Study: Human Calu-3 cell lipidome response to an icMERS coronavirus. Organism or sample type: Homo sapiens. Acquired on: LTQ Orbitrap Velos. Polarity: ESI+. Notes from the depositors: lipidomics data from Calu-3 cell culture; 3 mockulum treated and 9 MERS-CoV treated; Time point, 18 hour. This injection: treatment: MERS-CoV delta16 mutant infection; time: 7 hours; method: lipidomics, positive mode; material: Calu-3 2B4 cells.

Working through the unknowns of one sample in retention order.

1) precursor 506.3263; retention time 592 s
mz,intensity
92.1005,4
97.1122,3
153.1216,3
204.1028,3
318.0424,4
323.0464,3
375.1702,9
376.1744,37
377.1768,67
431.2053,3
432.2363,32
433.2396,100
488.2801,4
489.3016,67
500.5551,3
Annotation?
Neutral losses: NH3 to 489.3016. Tentative formulas, best first: C29H48NO4S+ (score 0.51, explains 46%); C32H45ClN3+ (score 0.10, explains 46%). Assuming C29H48NO4S+: assigned ions: 489.3016 C29H45O4S+, 433.2396 C25H37O4S+, 377.1768 C21H29O4S+.

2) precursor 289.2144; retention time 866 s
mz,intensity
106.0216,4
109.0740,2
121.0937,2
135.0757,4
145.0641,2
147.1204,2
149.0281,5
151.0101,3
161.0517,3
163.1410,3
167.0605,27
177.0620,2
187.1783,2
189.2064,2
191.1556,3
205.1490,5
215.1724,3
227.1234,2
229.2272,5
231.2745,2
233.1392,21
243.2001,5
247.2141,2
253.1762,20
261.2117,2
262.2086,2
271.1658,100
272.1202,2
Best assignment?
Composition C19H29O2+; not identified further. A better scan would help confirm this. Some main peaks are unassigned, so the spectrum may be mixed.

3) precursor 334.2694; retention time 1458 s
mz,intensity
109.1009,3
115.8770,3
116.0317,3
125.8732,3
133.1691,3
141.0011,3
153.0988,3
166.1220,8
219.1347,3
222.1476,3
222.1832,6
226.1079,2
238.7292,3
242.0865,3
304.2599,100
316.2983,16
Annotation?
Neutral losses: CH2O to 304.2599.

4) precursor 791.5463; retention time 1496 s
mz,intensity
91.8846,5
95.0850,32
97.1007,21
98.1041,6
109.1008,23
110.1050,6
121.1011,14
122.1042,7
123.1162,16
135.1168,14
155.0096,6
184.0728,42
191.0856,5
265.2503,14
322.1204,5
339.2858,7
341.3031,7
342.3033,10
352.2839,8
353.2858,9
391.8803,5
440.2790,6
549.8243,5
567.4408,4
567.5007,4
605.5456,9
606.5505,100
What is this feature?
Fragments with one fitting formula: 135.1168 C10H15+, 123.1162 C9H15+, 121.1011 C9H13+, 109.1008 C8H13+, 97.1007 C7H13+, 95.0850 C7H11+.

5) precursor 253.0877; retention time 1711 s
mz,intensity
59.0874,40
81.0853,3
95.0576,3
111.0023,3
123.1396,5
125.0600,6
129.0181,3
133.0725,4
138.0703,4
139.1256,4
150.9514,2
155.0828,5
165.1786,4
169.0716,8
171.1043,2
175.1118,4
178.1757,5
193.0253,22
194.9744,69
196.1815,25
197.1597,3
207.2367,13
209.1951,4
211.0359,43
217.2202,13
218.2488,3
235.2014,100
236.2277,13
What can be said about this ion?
Fragments with one fitting formula: 125.0600 C7H9O2+.

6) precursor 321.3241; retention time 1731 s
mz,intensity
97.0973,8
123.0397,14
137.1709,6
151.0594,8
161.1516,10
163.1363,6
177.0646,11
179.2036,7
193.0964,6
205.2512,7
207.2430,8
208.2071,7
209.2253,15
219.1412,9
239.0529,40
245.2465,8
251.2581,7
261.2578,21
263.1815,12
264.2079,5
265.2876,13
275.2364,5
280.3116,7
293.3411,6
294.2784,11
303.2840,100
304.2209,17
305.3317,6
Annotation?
Best ion formula, uncertain: C21H41N2+.

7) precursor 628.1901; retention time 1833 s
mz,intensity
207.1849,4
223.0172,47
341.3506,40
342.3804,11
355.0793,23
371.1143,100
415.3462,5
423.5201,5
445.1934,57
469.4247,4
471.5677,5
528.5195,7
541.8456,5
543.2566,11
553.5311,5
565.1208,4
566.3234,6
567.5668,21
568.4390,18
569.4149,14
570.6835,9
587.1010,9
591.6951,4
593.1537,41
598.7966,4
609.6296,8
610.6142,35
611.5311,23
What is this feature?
Neutral losses: H2O + NH3 to 593.1537. Tentative formulas, best first: C36H31NNaO8+ (score 0.11, explains 39%).

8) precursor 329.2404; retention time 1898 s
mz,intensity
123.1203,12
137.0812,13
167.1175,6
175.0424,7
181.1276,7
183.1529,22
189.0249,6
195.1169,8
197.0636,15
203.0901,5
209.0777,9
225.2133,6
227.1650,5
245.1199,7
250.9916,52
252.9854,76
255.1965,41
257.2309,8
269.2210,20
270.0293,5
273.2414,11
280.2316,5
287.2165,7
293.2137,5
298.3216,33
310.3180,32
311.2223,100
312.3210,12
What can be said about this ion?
Neutral losses: C2H4O2 to 269.2210.

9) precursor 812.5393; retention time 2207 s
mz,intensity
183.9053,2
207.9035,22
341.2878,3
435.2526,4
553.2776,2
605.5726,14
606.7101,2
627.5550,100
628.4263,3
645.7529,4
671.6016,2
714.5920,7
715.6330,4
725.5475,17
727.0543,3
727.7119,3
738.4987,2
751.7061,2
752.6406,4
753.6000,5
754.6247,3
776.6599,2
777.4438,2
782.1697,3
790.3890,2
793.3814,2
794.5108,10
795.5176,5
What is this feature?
Probably PS 38:4, C44H78NO10P, as [M+H]+. A better scan would help confirm this.
Peaks: 435.2526 C28H35O4+; 627.5550 C38H75O6+; 725.5475 C42H78O7P+; 795.5176 C44H76O10P+

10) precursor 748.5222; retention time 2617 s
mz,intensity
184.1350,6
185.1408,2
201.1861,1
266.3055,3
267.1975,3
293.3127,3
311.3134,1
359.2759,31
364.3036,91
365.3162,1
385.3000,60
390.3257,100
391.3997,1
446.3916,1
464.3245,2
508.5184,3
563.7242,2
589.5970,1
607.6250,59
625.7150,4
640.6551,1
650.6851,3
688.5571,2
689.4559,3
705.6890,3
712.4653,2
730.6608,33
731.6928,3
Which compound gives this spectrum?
Best ion formula, uncertain: C43H75NO7P+.

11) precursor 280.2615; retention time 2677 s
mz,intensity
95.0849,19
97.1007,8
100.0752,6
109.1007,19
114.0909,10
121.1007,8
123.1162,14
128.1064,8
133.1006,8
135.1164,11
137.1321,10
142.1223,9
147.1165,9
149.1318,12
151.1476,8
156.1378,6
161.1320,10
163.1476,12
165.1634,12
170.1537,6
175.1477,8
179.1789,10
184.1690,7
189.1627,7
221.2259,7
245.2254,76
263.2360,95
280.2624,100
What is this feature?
Tentatively the lipid FA 18:2 amide (C18H33NO, [M+H]+).
Peaks: 95.0849 C7H11+; 97.1007 C7H13+; 100.0752 C5H10NO+; 109.1007 C8H13+; 114.0909 C6H12NO+; 121.1007 C9H13+; 123.1162 C9H15+; 128.1064 C7H14NO+; 133.1006 C10H13+; 135.1164 C10H15+; 137.1321 C10H17+; 142.1223 C8H16NO+; 147.1165 C11H15+; 149.1318 C11H17+; 151.1476 C11H19+; 156.1378 C9H18NO+; 163.1476 C12H19+; 165.1634 C12H21+; 170.1537 C10H20NO+; 179.1789 C13H23+; 184.1690 C11H22NO+; 221.2259 C16H29+; 245.2254 C18H29+; 263.2360 C18H31O+; 280.2624 C18H34NO+ precursor

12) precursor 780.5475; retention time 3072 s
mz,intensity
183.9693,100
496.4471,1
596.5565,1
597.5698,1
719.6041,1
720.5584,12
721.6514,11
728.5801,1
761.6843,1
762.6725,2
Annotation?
Best ion formula, uncertain: C44H79NO8P+. Some main peaks are unassigned, so the spectrum may be mixed.

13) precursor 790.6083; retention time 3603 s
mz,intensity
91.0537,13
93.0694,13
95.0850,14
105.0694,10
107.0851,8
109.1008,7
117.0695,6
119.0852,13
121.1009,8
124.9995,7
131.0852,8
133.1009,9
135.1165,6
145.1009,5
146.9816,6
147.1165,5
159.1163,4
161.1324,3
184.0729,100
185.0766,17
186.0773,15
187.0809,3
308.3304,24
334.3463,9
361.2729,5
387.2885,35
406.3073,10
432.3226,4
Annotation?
Fragments with one fitting formula: 147.1165 C11H15+, 145.1009 C11H13+, 135.1165 C10H15+, 133.1009 C10H13+, 131.0852 C10H11+, 121.1009 C9H13+, 119.0852 C9H11+, 117.0695 C9H9+, 109.1008 C8H13+, 107.0851 C8H11+, 105.0694 C8H9+, 95.0850 C7H11+, 93.0694 C7H9+, 91.0537 C7H7+.

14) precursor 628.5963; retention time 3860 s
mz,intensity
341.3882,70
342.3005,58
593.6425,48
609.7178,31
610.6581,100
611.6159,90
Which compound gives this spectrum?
Likely inorganic or metal-containing ion.

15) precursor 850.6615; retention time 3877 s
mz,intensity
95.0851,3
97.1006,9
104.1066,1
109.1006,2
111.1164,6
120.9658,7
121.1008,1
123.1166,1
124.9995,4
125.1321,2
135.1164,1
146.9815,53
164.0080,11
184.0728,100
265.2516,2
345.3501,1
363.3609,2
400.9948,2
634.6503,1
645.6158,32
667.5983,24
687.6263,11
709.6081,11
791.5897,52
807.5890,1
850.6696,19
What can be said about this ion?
Neutral losses: C3H9N to 791.5897. Fragments with one fitting formula: 111.1164 C8H15+, 97.1006 C7H13+.

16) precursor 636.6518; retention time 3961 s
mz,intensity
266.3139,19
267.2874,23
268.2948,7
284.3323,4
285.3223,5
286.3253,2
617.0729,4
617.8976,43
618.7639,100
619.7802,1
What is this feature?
Likely inorganic or metal-containing ion.

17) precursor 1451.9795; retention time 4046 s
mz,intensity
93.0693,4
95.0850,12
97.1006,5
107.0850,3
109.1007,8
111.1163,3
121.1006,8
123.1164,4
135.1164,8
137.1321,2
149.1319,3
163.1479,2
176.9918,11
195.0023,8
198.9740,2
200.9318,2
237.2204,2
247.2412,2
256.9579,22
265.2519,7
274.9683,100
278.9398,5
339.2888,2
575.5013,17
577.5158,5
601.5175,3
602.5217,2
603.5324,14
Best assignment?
Likely formula C79H146O17P2 ([M+Na]+, ion C79H146NaO17P2+). Likely class: Glycerophospholipids.
Peaks: 95.0850 C7H11+; 97.1006 C7H13+; 109.1007 C8H13+; 121.1006 C9H13+; 135.1164 C10H15+; 176.9918 C3H7NaO5P+; 195.0023 C3H9NaO6P+; 256.9579 C3H8NaO8P2+; 265.2519 C18H33O+; 274.9683 C3H10NaO9P2+

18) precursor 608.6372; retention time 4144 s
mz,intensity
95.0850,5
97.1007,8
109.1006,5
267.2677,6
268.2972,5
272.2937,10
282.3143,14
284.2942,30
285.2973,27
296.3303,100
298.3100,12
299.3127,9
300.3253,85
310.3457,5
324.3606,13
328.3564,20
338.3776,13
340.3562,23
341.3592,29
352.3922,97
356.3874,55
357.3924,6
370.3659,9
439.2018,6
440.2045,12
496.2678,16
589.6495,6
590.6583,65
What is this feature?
Fragments with one fitting formula: 109.1006 C8H13+, 97.1007 C7H13+, 95.0850 C7H11+.

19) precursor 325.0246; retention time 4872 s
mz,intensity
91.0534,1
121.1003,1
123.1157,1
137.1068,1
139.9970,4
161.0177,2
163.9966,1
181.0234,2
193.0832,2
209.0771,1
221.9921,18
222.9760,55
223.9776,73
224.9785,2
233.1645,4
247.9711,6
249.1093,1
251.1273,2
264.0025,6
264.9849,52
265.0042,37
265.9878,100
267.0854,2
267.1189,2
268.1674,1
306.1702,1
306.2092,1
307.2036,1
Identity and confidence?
Likely metal adduct ion.
